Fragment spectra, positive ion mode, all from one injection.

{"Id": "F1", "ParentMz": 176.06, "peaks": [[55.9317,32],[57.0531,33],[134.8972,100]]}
Likely inorganic or metal-containing ion. A better scan would help confirm this. tR 164 s.

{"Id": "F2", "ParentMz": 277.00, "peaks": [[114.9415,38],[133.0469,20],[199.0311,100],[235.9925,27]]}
Likely inorganic or metal-containing ion. A better scan would help confirm this. tR 165 s.

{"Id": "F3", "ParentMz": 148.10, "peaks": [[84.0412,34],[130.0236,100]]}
Likely inorganic or metal-containing ion. A better scan would help confirm this. tR 164 s.

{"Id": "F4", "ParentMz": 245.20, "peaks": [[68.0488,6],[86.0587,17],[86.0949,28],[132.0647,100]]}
Likely inorganic or metal-containing ion. A better scan would help confirm this. tR 165 s.

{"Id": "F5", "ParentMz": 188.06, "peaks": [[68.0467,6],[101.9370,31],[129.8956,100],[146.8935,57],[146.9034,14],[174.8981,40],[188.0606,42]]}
Likely inorganic or metal-containing ion. tR 164 s.

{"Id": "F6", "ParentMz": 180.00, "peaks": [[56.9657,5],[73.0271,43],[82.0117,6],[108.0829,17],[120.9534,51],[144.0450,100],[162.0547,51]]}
Likely inorganic or metal-containing ion. A better scan would help confirm this. tR 165 s.

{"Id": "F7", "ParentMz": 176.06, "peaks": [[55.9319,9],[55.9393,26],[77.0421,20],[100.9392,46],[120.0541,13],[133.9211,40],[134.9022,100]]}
Likely inorganic or metal-containing ion. A better scan would help confirm this. tR 166 s.

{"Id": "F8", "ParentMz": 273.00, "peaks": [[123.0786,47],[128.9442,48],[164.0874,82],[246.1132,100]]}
Likely inorganic or metal-containing ion. A better scan would help confirm this. tR 163 s.

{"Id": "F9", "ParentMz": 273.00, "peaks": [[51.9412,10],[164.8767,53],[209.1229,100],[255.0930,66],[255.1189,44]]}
Likely inorganic or metal-containing ion. A better scan would help confirm this. tR 166 s.

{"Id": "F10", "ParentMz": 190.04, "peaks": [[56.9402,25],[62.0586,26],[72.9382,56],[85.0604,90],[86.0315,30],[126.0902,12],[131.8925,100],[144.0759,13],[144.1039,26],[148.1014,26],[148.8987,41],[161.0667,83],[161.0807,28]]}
Likely inorganic or metal-containing ion. A better scan would help confirm this. tR 164 s.

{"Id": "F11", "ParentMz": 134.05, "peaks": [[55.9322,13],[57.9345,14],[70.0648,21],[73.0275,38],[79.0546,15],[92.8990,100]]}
Likely inorganic or metal-containing ion. A better scan would help confirm this. tR 164 s.

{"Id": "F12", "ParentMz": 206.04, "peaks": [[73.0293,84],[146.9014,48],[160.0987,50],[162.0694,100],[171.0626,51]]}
Likely inorganic or metal-containing ion. A better scan would help confirm this. tR 164 s.

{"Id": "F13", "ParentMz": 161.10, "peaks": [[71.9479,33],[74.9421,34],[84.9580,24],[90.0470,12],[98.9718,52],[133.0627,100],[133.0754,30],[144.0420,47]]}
Likely inorganic or metal-containing ion. A better scan would help confirm this. tR 165 s.

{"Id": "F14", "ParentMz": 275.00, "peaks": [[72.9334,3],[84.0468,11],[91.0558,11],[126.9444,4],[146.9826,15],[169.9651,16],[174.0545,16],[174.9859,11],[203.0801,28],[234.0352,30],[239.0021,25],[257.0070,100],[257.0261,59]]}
Likely inorganic or metal-containing ion. A better scan would help confirm this. tR 166 s.

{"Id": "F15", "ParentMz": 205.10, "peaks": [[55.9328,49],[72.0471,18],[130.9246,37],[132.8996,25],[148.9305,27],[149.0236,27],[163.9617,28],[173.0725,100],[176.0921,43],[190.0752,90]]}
Likely inorganic or metal-containing ion. A better scan would help confirm this. tR 165 s.

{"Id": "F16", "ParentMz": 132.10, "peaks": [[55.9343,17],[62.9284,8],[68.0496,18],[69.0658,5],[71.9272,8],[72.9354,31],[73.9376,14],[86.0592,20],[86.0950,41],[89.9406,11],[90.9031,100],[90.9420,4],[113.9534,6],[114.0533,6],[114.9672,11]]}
Formula: undetermined. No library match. The spectrum may be mixed. tR 164 s.

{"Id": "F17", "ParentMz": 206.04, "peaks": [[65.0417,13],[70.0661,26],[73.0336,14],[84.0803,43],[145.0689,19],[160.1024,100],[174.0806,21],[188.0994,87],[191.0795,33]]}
Likely inorganic or metal-containing ion. A better scan would help confirm this. tR 166 s.

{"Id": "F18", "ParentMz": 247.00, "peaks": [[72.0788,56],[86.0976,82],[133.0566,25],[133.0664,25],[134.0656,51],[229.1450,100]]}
Likely inorganic or metal-containing ion. A better scan would help confirm this. tR 166 s.

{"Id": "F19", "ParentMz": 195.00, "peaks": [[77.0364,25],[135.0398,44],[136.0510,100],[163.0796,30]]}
Likely inorganic or metal-containing ion. A better scan would help confirm this. tR 165 s.

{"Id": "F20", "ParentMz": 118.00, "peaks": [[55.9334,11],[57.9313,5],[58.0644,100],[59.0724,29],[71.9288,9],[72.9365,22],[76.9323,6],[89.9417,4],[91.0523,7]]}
Likely inorganic or metal-containing ion. A better scan would help confirm this. tR 165 s.

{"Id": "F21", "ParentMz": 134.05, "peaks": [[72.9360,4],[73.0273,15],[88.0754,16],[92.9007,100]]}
Likely inorganic or metal-containing ion. A better scan would help confirm this. tR 167 s.

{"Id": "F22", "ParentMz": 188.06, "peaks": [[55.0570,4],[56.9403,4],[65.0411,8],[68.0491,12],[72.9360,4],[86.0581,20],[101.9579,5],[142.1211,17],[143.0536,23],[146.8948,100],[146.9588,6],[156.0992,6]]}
Likely inorganic or metal-containing ion. A better scan would help confirm this. tR 166 s.

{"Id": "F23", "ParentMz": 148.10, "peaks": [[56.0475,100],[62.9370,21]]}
Likely inorganic or metal-containing ion. A better scan would help confirm this. The spectrum may be mixed. tR 167 s.

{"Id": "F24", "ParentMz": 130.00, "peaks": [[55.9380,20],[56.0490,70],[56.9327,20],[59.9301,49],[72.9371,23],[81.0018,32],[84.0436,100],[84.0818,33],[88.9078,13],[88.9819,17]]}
Likely inorganic or metal-containing ion. A better scan would help confirm this. tR 165 s.

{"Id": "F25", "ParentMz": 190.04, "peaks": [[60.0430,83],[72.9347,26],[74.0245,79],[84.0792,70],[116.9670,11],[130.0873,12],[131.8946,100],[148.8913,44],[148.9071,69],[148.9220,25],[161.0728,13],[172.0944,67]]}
Likely inorganic or metal-containing ion. A better scan would help confirm this. tR 166 s.

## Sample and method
Organism or sample type: Mus musculus
Mass spectrometer: ABI Sciex 5600 TripleTOF
Preparation in this study: Serum extracted with 4 volumes cold methanol with deuterated internal standards, dried, redissolved in 10% acetonitrile; reversed-phase UPLC BEH C18, ABI Sciex 5600 TripleTOF.
Material: serum
Genotype: wild type
Treatment: none (chow diet)
Run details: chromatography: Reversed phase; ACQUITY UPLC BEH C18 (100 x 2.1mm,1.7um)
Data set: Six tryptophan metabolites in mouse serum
